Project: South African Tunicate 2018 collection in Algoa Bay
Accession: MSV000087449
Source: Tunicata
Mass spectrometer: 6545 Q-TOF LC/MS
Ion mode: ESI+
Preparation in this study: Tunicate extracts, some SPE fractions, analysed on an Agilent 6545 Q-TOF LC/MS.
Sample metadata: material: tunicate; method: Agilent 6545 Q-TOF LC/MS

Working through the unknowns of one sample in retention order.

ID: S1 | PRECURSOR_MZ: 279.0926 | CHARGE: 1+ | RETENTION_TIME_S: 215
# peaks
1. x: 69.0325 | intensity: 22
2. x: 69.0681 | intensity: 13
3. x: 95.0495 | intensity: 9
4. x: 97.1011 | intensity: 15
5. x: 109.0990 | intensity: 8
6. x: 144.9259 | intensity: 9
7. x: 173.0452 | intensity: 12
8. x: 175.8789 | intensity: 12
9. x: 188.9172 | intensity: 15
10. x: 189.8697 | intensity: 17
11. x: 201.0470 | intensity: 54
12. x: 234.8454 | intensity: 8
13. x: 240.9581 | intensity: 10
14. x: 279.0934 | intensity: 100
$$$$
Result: Triphenylphosphine oxide, O=P(c1ccccc1)(c1ccccc1)c1ccccc1; C18H15OP, [M+H]+. No standard was run.

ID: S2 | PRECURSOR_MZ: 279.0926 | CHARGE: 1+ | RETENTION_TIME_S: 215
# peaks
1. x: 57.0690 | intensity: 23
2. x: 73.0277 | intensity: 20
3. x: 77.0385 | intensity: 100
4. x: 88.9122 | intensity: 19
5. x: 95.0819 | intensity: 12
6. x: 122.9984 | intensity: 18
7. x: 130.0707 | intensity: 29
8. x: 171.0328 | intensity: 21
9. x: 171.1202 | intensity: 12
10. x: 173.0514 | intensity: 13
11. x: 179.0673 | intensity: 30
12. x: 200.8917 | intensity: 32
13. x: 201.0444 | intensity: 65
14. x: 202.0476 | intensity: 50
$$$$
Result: Neutral losses: C6H6 to 201.0444. Composition C18H16OP+; not identified further. Much of the strong signal is not assigned to this ion.

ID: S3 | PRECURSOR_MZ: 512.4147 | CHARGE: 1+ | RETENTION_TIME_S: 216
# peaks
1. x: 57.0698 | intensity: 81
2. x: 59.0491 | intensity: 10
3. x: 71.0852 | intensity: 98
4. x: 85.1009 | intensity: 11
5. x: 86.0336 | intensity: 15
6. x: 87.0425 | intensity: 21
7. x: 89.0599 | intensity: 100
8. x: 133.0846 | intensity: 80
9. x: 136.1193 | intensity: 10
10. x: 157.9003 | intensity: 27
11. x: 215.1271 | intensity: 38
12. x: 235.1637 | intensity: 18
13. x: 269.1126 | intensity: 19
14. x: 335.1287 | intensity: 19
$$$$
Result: Ion C26H58NO8+, likely [M+NH4]+ of C26H54O8; structure open. This scan alone may not settle the call. (p = 0.77).
Chance of each structure for C26H54O8 [M+NH4]+: 41% Dodecylheptaglycol, CCCCCCCCCCCCOCCOCCOCCOCCOCCOCCOCCO; 59% none of these

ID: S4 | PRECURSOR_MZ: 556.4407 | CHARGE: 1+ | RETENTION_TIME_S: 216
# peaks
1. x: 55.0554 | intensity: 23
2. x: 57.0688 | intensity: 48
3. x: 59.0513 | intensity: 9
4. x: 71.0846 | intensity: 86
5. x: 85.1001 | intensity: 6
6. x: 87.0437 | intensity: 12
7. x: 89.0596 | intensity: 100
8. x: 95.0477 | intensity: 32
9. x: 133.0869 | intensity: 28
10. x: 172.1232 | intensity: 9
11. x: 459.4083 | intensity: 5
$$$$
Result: Tentatively Octaethylene glycol monododecyl ether, CCCCCCCCCCCCOCCOCCOCCOCCOCCOCCOCCOCCO or a related isomer (C28H58O9, [M+NH4]+). This scan alone may not settle the call. (p = 0.60).
Chance of each structure for C28H58O9 [M+NH4]+: 60% Octaethylene glycol monododecyl ether, CCCCCCCCCCCCOCCOCCOCCOCCOCCOCCOCCOCCO; 3% CC(C)CC(C)CC(CC(C)C)OCCOCCOCCOCCOCCOCCOCCOCCO; 37% none of these

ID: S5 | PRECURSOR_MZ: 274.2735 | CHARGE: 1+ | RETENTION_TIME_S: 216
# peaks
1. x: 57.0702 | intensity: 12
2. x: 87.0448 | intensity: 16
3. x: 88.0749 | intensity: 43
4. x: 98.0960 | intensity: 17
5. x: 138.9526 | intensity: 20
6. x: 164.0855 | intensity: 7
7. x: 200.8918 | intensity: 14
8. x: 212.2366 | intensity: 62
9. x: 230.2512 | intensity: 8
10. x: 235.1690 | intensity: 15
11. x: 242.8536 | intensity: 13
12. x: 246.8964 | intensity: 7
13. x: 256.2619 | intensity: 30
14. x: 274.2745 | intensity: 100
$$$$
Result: Neutral losses: H2O to 256.2619. Main product ions: 256.2619 C16H34NO+, 212.2366 C14H30N+, 88.0749 C4H10NO+. Ion C16H36NO2+, likely [M+H]+ of C16H35NO2; structure open. (p = 0.80).
Chance of each structure: 44% Lauryldiethanolamine, CCCCCCCCCCCCN(CCO)CCO as [M+H]+; 14% Palmitic acid, CCCCCCCCCCCCCCCC(=O)O as [M+NH4]+; 42% none of these

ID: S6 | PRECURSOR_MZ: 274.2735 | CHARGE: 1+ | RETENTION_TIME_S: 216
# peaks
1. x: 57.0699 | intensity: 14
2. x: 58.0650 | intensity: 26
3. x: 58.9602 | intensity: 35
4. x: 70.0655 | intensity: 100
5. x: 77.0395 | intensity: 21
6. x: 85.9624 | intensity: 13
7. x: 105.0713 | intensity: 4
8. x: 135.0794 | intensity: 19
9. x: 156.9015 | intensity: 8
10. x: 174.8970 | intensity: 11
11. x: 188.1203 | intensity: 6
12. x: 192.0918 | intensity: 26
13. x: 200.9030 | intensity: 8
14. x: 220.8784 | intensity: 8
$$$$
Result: Ion C16H36NO2+, likely [M+H]+ of C16H35NO2; structure open. Class: Fatty Acyls. (p = 0.83).
Chance of each structure: 44% Lauryldiethanolamine, CCCCCCCCCCCCN(CCO)CCO as [M+H]+; 8% Ethyl myristate, CCCCCCCCCCCCCC(=O)OCC as [M+NH4]+; 48% none of these

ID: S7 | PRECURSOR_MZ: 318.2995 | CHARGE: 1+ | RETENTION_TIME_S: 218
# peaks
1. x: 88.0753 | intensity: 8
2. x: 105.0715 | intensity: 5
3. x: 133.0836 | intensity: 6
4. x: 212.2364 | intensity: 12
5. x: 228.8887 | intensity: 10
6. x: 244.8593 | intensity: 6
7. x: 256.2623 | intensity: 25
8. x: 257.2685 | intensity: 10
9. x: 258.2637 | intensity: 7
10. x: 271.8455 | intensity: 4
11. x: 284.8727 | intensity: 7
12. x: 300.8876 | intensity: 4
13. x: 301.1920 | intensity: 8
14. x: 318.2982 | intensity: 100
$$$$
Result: Ion formula probably C18H40NO3+.

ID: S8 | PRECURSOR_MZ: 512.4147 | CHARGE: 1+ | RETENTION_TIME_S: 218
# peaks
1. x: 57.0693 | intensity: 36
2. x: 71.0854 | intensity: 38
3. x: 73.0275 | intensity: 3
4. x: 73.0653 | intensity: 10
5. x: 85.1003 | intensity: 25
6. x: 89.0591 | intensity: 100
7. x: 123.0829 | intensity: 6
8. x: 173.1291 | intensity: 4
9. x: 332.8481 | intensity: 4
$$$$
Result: Tentatively Dodecylheptaglycol, CCCCCCCCCCCCOCCOCCOCCOCCOCCOCCOCCO or a related isomer (C26H54O8, [M+NH4]+). Class: Organooxygen compounds. (p = 0.53).
Chance of each structure for C26H54O8 [M+NH4]+: 53% Dodecylheptaglycol, CCCCCCCCCCCCOCCOCCOCCOCCOCCOCCOCCO; 47% none of these

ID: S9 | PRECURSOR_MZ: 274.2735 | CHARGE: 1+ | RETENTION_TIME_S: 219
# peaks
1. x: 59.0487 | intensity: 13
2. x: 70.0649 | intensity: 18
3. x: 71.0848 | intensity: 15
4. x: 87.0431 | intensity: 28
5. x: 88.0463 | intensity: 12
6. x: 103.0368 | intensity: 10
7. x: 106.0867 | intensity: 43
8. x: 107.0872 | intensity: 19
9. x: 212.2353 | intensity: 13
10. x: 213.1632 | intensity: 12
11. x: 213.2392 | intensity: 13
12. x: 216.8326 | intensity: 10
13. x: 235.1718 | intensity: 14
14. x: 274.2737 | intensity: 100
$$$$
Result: Fragment formulas: 106.0867 C4H12NO2+, 87.0431 C4H7O2+. Ion formula probably C16H36NO2+.

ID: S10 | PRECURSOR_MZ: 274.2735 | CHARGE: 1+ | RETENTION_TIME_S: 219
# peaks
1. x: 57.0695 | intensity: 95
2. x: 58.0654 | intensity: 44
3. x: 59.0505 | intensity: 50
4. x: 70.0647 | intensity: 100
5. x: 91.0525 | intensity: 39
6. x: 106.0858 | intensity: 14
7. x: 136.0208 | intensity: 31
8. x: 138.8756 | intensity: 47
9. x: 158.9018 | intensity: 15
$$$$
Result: Fragments: 106.0858 C4H12NO2+, 70.0647 C4H8N+, 58.0654 C3H8N+, 57.0695 C4H9+. Tentatively Lauryldiethanolamine, CCCCCCCCCCCCN(CCO)CCO or a related isomer (C16H35NO2, [M+H]+). (p = 0.65).
Chance of each structure: 45% Lauryldiethanolamine, CCCCCCCCCCCCN(CCO)CCO as [M+H]+; 5% 3-[decyl(3-hydroxypropyl)amino]propan-1-ol, CCCCCCCCCCN(CCCO)CCCO as [M+H]+; 5% Ethyl myristate, CCCCCCCCCCCCCC(=O)OCC as [M+NH4]+; 45% none of these

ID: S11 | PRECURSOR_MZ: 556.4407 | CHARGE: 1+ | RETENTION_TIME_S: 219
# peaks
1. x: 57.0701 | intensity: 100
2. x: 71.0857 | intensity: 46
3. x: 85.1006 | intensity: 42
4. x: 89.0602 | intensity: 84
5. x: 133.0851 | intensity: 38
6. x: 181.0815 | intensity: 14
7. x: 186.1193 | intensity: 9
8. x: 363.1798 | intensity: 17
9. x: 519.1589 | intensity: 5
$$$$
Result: Main product ions: 89.0602 C4H9O2+, 85.1006 C6H13+, 71.0857 C5H11+, 57.0701 C4H9+. [M+NH4]+ of C28H58O9; probably Octaethylene glycol monododecyl ether, CCCCCCCCCCCCOCCOCCOCCOCCOCCOCCOCCOCCO or a near isomer. Class: Organooxygen compounds. (p = 0.72).
Chance of each structure for C28H58O9 [M+NH4]+: 72% Octaethylene glycol monododecyl ether, CCCCCCCCCCCCOCCOCCOCCOCCOCCOCCOCCOCCO; 28% none of these

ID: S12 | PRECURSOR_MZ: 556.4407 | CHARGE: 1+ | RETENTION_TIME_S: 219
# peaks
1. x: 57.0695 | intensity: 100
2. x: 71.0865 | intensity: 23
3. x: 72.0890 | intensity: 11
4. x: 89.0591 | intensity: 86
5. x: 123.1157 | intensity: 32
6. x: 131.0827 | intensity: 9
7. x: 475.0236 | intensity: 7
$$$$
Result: Tentatively Octaethylene glycol monododecyl ether, CCCCCCCCCCCCOCCOCCOCCOCCOCCOCCOCCOCCO or a related isomer (C28H58O9, [M+NH4]+). Class: Organooxygen compounds. This scan alone may not settle the call. (p = 0.60).
Chance of each structure for C28H58O9 [M+NH4]+: 60% Octaethylene glycol monododecyl ether, CCCCCCCCCCCCOCCOCCOCCOCCOCCOCCOCCOCCO; 3% CC(C)CC(C)CC(CC(C)C)OCCOCCOCCOCCOCCOCCOCCOCCO; 37% none of these

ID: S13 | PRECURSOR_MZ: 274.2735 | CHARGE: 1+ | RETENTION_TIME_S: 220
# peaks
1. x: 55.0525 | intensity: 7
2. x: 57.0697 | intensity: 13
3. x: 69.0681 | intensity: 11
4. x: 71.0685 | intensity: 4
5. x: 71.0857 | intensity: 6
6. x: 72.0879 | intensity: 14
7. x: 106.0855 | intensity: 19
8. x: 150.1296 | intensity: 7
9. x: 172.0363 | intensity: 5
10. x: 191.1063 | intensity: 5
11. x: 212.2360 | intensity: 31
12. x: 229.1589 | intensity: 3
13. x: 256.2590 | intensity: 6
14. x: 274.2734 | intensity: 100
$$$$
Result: Ion C16H36NO2+, likely [M+H]+ of C16H35NO2; structure open. (p = 0.81).
Chance of each structure for C16H35NO2 [M+H]+: 13% Lauryldiethanolamine, CCCCCCCCCCCCN(CCO)CCO; 3% 3-[dodecyl(methyl)amino]propane-1,1-diol, CCCCCCCCCCCCN(C)CCC(O)O; 84% none of these

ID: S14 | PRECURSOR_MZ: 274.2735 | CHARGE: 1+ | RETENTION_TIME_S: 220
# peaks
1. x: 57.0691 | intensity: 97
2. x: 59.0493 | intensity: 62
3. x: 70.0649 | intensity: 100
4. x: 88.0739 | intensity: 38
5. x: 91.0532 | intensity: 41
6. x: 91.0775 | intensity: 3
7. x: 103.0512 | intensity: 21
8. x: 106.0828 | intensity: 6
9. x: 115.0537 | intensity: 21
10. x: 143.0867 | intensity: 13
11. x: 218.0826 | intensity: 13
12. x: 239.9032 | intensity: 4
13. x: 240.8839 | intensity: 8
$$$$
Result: Ion C16H36NO2+, likely [M+H]+ of C16H35NO2; structure open. This scan alone may not settle the call. (p = 0.76).
Chance of each structure for C16H35NO2 [M+H]+: 11% Lauryldiethanolamine, CCCCCCCCCCCCN(CCO)CCO; 89% none of these

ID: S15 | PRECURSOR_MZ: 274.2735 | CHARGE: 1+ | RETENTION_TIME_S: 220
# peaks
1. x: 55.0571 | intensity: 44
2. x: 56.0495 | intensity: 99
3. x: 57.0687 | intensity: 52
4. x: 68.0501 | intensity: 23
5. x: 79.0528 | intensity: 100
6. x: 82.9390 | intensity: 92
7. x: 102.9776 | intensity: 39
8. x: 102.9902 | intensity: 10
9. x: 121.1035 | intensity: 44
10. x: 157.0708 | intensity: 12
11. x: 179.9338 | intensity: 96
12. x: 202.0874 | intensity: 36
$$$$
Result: Ion formula probably C16H36NO2+. Much of the strong signal is not assigned to this ion.

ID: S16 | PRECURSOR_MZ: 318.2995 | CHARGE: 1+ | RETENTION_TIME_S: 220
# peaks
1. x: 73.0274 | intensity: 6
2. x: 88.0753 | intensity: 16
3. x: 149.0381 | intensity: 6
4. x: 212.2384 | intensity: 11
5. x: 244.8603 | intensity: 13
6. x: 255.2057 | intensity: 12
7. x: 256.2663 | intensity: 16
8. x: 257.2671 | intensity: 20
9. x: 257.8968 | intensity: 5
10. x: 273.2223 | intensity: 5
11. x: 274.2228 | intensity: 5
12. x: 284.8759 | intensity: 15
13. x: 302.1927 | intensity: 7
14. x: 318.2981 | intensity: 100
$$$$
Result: Composition C18H40NO3+; not identified further. This scan alone may not settle the call.

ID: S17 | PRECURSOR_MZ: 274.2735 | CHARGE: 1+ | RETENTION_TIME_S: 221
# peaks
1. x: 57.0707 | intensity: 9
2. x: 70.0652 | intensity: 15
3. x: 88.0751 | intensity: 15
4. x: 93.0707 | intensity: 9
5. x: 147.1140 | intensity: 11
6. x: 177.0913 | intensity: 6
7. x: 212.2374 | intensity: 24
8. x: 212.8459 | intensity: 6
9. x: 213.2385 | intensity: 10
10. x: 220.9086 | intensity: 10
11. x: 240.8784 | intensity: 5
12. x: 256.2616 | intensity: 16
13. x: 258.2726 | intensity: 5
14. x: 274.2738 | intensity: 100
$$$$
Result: Tentatively Lauryldiethanolamine, CCCCCCCCCCCCN(CCO)CCO or a related isomer (C16H35NO2, [M+H]+).

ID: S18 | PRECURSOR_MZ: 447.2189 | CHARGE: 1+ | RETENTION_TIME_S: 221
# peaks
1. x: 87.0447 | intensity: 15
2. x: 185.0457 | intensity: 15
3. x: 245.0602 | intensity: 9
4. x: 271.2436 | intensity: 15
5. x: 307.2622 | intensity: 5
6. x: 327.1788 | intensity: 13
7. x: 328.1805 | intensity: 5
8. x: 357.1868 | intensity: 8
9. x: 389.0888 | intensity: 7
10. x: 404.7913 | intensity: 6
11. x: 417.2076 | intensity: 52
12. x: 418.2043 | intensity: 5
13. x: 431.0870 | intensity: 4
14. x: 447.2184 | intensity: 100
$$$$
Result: Neutral losses: CH2O to 417.2076. Fragments with one fitting formula: 87.0447 C4H7O2+.

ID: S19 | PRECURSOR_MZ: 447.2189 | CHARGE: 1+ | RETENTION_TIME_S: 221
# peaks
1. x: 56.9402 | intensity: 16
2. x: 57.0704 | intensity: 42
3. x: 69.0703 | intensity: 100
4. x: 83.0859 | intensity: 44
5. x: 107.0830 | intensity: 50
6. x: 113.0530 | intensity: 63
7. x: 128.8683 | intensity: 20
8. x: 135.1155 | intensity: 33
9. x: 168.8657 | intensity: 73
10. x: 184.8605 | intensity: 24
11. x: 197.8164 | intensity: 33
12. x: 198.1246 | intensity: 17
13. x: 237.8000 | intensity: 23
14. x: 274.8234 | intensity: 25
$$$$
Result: Fragments with one fitting formula: 83.0859 C6H11+, 69.0703 C5H9+, 57.0704 C4H9+.

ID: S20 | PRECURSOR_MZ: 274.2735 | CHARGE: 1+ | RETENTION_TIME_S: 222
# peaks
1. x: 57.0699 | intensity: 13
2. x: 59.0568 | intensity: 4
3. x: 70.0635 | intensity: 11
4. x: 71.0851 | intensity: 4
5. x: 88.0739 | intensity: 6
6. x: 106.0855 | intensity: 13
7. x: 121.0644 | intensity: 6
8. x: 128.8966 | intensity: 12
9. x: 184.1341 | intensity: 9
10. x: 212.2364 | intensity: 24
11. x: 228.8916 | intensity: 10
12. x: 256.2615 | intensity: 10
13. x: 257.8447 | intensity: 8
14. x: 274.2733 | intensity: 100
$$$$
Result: Tentatively Lauryldiethanolamine, CCCCCCCCCCCCN(CCO)CCO or a related isomer (C16H35NO2, [M+H]+).

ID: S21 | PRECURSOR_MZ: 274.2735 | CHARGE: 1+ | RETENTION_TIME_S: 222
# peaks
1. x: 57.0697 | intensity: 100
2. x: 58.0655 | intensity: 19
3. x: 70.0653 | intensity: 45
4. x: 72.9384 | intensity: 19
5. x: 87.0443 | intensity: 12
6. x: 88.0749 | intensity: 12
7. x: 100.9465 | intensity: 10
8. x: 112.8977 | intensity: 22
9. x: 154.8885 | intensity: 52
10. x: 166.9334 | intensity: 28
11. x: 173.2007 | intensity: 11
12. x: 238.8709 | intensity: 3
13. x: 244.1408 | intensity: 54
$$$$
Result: Peaks explained: 88.0749 C4H10NO+, 70.0653 C4H8N+, 58.0655 C3H8N+, 57.0697 C4H9+. Tentatively Lauryldiethanolamine, CCCCCCCCCCCCN(CCO)CCO or a related isomer (C16H35NO2, [M+H]+). (p = 0.61).
Chance of each structure: 44% Lauryldiethanolamine, CCCCCCCCCCCCN(CCO)CCO as [M+H]+; 8% Palmitic acid, CCCCCCCCCCCCCCCC(=O)O as [M+NH4]+; 48% none of these

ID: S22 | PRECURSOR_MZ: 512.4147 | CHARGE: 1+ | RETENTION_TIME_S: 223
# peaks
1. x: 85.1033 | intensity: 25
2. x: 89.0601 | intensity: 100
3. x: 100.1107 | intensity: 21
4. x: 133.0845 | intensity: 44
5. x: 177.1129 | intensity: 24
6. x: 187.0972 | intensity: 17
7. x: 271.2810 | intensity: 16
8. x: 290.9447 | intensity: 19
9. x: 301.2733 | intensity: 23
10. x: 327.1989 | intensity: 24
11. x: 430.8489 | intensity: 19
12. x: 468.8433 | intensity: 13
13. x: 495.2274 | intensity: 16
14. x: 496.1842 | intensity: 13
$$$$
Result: Ion C26H58NO8+, likely [M+NH4]+ of C26H54O8; structure open.

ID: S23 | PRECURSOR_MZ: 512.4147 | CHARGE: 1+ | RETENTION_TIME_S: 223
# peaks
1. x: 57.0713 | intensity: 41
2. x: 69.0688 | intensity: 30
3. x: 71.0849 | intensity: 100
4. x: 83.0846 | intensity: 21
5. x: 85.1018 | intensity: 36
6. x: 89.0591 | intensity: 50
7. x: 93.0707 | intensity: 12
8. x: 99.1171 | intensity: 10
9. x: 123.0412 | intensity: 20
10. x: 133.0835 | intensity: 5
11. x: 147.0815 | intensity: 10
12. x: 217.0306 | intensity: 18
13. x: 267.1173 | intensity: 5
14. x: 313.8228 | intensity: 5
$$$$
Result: Fragments: 99.1171 C7H15+, 93.0707 C7H9+, 89.0591 C4H9O2+, 85.1018 C6H13+, 83.0846 C6H11+, 71.0849 C5H11+. Ion C26H58NO8+, likely [M+NH4]+ of C26H54O8; structure open. (p = 0.90).
Chance of each structure for C26H54O8 [M+NH4]+: 53% Dodecylheptaglycol, CCCCCCCCCCCCOCCOCCOCCOCCOCCOCCOCCO; 47% none of these

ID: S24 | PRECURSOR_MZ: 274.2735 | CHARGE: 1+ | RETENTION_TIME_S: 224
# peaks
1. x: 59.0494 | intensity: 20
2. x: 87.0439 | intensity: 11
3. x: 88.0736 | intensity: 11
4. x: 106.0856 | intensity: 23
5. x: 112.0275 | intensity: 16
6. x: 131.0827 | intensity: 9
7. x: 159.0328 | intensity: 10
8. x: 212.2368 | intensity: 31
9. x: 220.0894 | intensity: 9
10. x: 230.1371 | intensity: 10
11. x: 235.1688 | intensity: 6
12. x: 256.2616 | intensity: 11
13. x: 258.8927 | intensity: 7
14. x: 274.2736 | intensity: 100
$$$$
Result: Neutral losses: H2O to 256.2616. Composition C16H36NO2+; not identified further.

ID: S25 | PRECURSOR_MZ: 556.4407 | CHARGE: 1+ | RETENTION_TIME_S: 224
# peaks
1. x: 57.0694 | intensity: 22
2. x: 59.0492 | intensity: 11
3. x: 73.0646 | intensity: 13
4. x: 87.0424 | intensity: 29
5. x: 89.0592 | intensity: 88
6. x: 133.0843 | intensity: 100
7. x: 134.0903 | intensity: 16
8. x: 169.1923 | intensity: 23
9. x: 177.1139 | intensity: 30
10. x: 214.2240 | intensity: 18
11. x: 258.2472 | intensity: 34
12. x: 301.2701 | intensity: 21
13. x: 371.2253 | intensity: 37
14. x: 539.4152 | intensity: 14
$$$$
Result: Neutral losses: NH3 to 539.4152. Composition C28H62NO9+; not identified further. Much of the strong signal is not assigned to this ion.

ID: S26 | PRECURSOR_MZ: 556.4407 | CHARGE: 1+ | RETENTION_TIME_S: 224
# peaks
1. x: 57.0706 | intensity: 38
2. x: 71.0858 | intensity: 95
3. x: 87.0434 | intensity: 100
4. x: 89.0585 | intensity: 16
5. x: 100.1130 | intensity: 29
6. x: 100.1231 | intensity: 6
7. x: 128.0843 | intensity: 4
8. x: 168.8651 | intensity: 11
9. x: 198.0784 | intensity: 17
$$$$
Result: Ion formula probably C28H62NO9+. (p = 0.64).
Chance of each structure for C28H58O9 [M+NH4]+: 31% Octaethylene glycol monododecyl ether, CCCCCCCCCCCCOCCOCCOCCOCCOCCOCCOCCOCCO; 69% none of these

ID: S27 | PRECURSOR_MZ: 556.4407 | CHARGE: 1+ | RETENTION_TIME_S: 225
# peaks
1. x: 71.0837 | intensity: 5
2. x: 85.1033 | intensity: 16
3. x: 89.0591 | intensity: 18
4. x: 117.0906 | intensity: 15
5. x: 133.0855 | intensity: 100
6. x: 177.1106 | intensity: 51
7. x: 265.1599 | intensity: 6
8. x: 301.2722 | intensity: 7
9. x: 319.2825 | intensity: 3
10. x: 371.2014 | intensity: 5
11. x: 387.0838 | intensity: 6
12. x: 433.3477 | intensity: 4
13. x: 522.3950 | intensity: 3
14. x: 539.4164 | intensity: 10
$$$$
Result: Tentatively Octaethylene glycol monododecyl ether, CCCCCCCCCCCCOCCOCCOCCOCCOCCOCCOCCOCCO or a related isomer (C28H58O9, [M+NH4]+). (p = 0.65).
Chance of each structure for C28H58O9 [M+NH4]+: 65% Octaethylene glycol monododecyl ether, CCCCCCCCCCCCOCCOCCOCCOCCOCCOCCOCCOCCO; 35% none of these

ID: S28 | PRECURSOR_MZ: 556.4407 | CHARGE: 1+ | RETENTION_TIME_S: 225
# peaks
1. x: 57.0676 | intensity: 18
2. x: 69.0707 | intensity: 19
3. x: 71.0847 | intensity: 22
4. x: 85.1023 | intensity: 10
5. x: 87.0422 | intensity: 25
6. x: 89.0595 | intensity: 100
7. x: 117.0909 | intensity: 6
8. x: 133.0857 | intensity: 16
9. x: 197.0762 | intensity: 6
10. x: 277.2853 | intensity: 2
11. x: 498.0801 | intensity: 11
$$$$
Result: [M+NH4]+ of C28H58O9; probably Octaethylene glycol monododecyl ether, CCCCCCCCCCCCOCCOCCOCCOCCOCCOCCOCCOCCO or a near isomer. Class: Organooxygen compounds. (p = 0.71).
Chance of each structure for C28H58O9 [M+NH4]+: 71% Octaethylene glycol monododecyl ether, CCCCCCCCCCCCOCCOCCOCCOCCOCCOCCOCCOCCO; 29% none of these

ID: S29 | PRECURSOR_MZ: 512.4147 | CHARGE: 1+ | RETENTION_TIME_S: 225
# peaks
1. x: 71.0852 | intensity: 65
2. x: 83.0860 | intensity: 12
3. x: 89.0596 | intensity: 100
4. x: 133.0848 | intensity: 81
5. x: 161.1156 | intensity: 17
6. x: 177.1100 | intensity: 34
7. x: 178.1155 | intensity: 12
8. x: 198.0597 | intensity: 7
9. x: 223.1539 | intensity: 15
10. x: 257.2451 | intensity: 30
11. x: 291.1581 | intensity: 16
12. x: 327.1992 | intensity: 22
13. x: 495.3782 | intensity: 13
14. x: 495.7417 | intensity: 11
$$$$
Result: [M+NH4]+ of C26H54O8; probably Dodecylheptaglycol, CCCCCCCCCCCCOCCOCCOCCOCCOCCOCCOCCO or a near isomer.
